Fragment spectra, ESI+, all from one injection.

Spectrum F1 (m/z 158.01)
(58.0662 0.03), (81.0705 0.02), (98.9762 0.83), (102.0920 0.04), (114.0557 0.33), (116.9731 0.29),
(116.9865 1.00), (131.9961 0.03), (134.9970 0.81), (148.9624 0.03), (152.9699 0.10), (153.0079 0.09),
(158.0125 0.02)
Likely inorganic or metal-containing ion. It comes off at 608 s.

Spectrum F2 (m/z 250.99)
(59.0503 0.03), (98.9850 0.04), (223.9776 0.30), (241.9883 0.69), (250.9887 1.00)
Likely inorganic or metal-containing ion. It comes off at 609 s.

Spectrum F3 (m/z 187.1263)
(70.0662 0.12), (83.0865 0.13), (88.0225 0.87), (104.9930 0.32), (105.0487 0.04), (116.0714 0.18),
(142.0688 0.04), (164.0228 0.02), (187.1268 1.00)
Low-mass fragments fit 83.0865 C6H11+. It comes off at 609 s.

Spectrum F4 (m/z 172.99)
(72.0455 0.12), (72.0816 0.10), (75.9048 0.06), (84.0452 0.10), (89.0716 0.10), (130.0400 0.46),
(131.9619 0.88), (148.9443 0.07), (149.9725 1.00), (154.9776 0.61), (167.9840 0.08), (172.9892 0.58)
Likely inorganic or metal-containing ion. It comes off at 612 s.

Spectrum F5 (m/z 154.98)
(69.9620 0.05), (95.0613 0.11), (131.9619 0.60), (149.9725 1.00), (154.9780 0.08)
Likely inorganic or metal-containing ion. It comes off at 612 s.

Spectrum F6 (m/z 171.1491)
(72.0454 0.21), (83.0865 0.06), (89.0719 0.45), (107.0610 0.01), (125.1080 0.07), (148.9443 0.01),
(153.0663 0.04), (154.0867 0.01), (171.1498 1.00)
Low-mass fragments fit 125.1080 C7H13N2+, 89.0719 C3H9N2O+, 83.0865 C6H11+, 72.0454 C3H6NO+. It comes off at 613 s.

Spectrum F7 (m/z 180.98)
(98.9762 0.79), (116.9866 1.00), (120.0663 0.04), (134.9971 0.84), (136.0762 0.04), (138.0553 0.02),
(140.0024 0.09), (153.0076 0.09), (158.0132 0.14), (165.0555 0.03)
Reads as calcium adduct ion (CaC4H3N3O3+). It comes off at 613 s.

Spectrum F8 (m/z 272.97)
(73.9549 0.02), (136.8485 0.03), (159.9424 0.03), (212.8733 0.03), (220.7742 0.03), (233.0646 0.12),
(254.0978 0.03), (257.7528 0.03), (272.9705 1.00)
Likely inorganic or metal-containing ion. It comes off at 614 s.

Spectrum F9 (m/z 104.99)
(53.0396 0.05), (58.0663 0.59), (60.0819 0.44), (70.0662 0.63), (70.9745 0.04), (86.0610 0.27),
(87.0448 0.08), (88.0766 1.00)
Unassigned. It comes off at 615 s.

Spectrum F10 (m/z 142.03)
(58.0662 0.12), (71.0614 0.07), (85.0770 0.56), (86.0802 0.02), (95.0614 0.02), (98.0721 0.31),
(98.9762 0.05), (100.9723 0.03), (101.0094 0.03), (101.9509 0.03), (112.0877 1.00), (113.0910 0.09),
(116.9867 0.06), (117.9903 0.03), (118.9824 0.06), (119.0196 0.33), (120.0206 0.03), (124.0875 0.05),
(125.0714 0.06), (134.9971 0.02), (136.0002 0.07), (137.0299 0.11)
Not annotated. It comes off at 617 s.

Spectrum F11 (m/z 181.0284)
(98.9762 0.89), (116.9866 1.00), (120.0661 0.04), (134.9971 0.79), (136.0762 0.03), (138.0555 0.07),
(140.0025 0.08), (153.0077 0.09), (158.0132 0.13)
Reads as calcium adduct ion (CaC6H9N2O2+). It comes off at 617 s.

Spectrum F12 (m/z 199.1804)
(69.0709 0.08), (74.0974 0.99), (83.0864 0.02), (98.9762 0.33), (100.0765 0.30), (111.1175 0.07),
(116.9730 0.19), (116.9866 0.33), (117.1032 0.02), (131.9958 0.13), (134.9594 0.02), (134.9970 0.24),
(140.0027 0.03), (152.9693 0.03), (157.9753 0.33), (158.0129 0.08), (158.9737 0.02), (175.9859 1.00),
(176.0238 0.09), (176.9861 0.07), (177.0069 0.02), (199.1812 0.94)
Low-mass fragments fit 111.1175 C8H15+, 100.0765 C5H10NO+, 74.0974 C4H12N+, 69.0709 C5H9+. It comes off at 619 s.

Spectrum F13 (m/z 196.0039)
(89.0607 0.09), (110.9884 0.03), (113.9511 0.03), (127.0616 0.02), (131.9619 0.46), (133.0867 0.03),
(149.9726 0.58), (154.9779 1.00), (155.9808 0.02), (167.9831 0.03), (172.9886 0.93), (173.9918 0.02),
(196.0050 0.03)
Likely inorganic or metal-containing ion. It comes off at 620 s.

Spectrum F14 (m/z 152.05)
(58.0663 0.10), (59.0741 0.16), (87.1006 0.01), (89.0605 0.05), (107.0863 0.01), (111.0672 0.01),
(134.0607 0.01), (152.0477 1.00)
Low-mass fragments fit 89.0605 C4H9O2+. Commonly read as 89.0605 (polyethylene glycol unit), though other structures fit. It comes off at 622 s.

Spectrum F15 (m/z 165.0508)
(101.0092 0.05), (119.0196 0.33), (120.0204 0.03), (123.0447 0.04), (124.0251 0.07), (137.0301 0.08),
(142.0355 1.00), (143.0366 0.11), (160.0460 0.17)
Reads as magnesium adduct ion (MgC6H9N2O2+). It comes off at 626 s.

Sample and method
Sample origin: Avena barbata
MS platform: Q Exactive
Preparation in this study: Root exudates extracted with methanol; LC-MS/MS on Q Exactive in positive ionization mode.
Sample: extract: methanol; material: root exudate; method: positive mode, MS/MS, Q Exactive; time: 3 weeks; setting: hydroponic culture
Study: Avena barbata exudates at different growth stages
